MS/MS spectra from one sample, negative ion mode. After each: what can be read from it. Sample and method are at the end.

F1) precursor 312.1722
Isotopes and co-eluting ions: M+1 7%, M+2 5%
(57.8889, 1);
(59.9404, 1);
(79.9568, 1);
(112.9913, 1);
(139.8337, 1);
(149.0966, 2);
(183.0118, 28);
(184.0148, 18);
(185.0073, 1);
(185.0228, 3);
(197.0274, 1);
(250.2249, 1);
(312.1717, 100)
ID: Ion C17H27O3S-, likely [M-H]- of C17H28O3S; structure open. Likely class: Benzene and substituted derivatives. What was isolated is the M+1 isotope of that ion. (p = 0.93). RT 10.6 min. Collision energy 35.

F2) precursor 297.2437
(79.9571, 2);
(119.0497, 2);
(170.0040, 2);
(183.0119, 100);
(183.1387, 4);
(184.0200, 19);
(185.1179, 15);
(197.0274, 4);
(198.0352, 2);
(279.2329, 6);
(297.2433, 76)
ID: Ion C18H33O3-, likely [M-H]- of C18H34O3; structure open. The spectrum may be mixed. RT 10.6 min. Collision energy 35.

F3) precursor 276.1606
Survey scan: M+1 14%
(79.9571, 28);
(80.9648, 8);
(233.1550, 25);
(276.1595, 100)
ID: Ion formula probably C16H22NO3-. RT 10.6 min. Collision energy 35.

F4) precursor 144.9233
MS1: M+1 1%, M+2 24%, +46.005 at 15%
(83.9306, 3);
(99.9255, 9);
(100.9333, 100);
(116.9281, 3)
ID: Reads as inorganic or metal-containing ion. (p = 0.80). RT 10.6 min. Collision energy 35.

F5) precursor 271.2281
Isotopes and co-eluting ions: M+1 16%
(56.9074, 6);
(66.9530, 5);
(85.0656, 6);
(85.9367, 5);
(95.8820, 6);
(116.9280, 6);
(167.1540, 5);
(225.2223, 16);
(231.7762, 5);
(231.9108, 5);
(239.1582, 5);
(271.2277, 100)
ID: Ion formula C16H31O3-; adduct and structure open. RT 10.6 min. Collision energy 35.

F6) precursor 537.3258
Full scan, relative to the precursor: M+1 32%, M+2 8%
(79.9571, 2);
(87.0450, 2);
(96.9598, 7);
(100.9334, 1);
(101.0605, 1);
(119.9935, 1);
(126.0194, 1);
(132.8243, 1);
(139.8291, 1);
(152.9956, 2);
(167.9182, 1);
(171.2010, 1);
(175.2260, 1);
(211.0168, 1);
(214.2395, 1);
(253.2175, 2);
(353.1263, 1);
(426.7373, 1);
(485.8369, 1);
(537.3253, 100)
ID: Ion formula C30H49O6S-; adduct and structure open. This scan alone may not settle the call. RT 10.6 min. Collision energy 35.

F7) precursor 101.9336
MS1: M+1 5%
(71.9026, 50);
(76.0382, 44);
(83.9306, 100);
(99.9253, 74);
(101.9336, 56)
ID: Reads as inorganic or metal-containing ion. (p = 0.65). RT 10.6 min. Collision energy 35.

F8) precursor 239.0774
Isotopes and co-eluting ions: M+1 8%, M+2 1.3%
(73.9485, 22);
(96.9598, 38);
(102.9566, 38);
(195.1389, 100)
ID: Ion formula C8H15O8-; adduct and structure open. This scan alone may not settle the call. Much of the strong signal is not assigned to this ion. RT 10.6 min. Collision energy 35.

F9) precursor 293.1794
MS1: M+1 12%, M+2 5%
(79.9570, 10);
(96.9598, 100) HO4S-;
(220.1467, 10);
(221.1545, 25) C14H21O2- loss of H8O2S;
(236.1053, 15);
(293.1789, 88) C14H29O4S- (precursor)
ID: Tentatively Myristyl sulfate, CCCCCCCCCCCCCCOS(=O)(=O)O or a related isomer (C14H30O4S, [M-H]-). Likely class: Organic sulfuric acids and derivatives. (p = 0.51). RT 10.6 min. Collision energy 35.
Structure candidates for C14H30O4S [M-H]-, most likely first: Myristyl sulfate, CCCCCCCCCCCCCCOS(=O)(=O)O, p=51% | sodium-tetradecyl-sulfate, CCCCC(CC)CCC(CC(C)C)OS(=O)(=O)O, p=11% | something else, p=38%

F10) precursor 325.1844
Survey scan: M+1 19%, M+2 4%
(170.0040, 1);
(183.0119, 43) C8H7O3S-;
(184.0198, 5) C8H8O3S-•;
(197.0275, 2) C9H9O3S-;
(325.1842, 100) C18H29O3S- (precursor)
ID: Tentatively 4-dodecan-6-ylbenzenesulfonic acid, CCCCCCC(CCCCC)c1ccc(S(=O)(=O)O)cc1 or a related isomer (C18H30O3S, [M-H]-). (p = 0.52). RT 10.6 min. Collision energy 35.
Structure candidates for C18H30O3S [M-H]-, most likely first: 4-dodecan-3-ylbenzenesulfonic acid, CCCCCCCCCC(CC)c1ccc(S(=O)(=O)O)cc1, p=30% | 4-dodecan-2-ylbenzenesulfonic acid, CCCCCCCCCCC(C)c1ccc(S(=O)(=O)O)cc1, p=9% | 4-dodecan-6-ylbenzenesulfonic acid, CCCCCCC(CCCCC)c1ccc(S(=O)(=O)O)cc1, p=3% | 4-(4,6,8-trimethylnonan-3-yl)benzenesulfonic acid, CCC(c1ccc(S(=O)(=O)O)cc1)C(C)CC(C)CC(C)C, p=3% | something else, p=55%

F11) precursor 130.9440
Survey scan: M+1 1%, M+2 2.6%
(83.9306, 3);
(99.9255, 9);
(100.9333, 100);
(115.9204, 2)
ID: Reads as inorganic or metal-containing ion. (p = 0.80). RT 10.6 min. Collision energy 35.

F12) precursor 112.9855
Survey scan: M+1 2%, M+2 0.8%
(68.9955, 100) CF3- loss of CO2;
(84.9904, 3);
(112.9852, 3) C2F3O2- (precursor)
ID: [M-H]- of C2HF3O2; best candidate, uncertain: Trifluoroacetic acid, O=C(O)C(F)(F)F. Likely class: Carboxylic acids and derivatives. (p = 0.60). RT 10.6 min. Collision energy 35.
Structure candidates for C2HF3O2 [M-H]-, most likely first: Trifluoroacetic acid, O=C(O)C(F)(F)F, p=60% | something else, p=40%

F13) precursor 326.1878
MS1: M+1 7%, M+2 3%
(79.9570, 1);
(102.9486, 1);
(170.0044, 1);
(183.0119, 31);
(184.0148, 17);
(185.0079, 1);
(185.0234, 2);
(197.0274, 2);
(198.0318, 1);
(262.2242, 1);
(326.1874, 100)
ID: Tentatively 4-dodecan-6-ylbenzenesulfonic acid, CCCCCCC(CCCCC)c1ccc(S(=O)(=O)O)cc1 or a related isomer (C18H30O3S, [M-H]-). What was isolated is the M+1 isotope of that ion. (p = 0.51). RT 10.6 min. Collision energy 35.

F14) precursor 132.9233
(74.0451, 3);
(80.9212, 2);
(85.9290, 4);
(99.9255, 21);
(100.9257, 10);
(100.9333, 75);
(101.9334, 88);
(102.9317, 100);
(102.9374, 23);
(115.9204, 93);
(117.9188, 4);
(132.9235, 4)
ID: Reads as inorganic or metal-containing ion. (p = 0.80). RT 10.6 min. Collision energy 35.

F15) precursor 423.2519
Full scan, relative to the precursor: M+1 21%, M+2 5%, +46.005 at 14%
(78.9587, 6) O3P-;
(110.9850, 6) CH4O4P-;
(167.0112, 11) C4H8O5P-;
(185.0217, 2);
(255.2328, 100) C16H31O2-;
(256.2365, 2);
(423.2519, 14) C20H40O7P- (precursor)
ID: Tentatively CCCCCCCCCCCCCCCC(=O)OCC(O)COP(=O)(O)OC or a related isomer (C20H41O7P, [M-H]-). Likely class: Glycerophospholipids. (p = 0.56). RT 10.6 min. Collision energy 35.
Structure candidates for C20H41O7P [M-H]-, most likely first: CCCCCCCCCCCCCCCC(=O)OCC(O)COP(=O)(O)OC, p=56% | CCCCCCCCCCCCCCCC(=O)OC(CO)COP(=O)(O)OC (in silico), p=4% | (2-methoxy-3-phosphonooxypropyl) hexadecanoate, CCCCCCCCCCCCCCCC(=O)OCC(COP(=O)(O)O)OC, p=4% | something else, p=36%

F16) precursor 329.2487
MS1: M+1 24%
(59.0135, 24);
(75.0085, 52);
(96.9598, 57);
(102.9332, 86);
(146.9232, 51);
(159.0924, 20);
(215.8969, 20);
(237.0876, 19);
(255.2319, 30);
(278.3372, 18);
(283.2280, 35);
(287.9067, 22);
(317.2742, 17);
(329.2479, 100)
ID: Ion formula C22H33O2-; adduct and structure open. This scan alone may not settle the call. Much of the strong signal is not assigned to this ion. RT 10.6 min. Collision energy 35.

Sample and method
Organism: Homo sapiens
Mass spectrometer: Thermo Fusion Tribrid Orbitrap
Treatment: before FMT-AID
Clinical group: ulcerative colitis
Material: colon biopsy
Sample metadata: sample source: Biopsy; factor: Pre-FMT; chromatography: Reversed phase; ACQUITY UPLC CSH C18 (100 x 1 mm, 1.7 um)
Study: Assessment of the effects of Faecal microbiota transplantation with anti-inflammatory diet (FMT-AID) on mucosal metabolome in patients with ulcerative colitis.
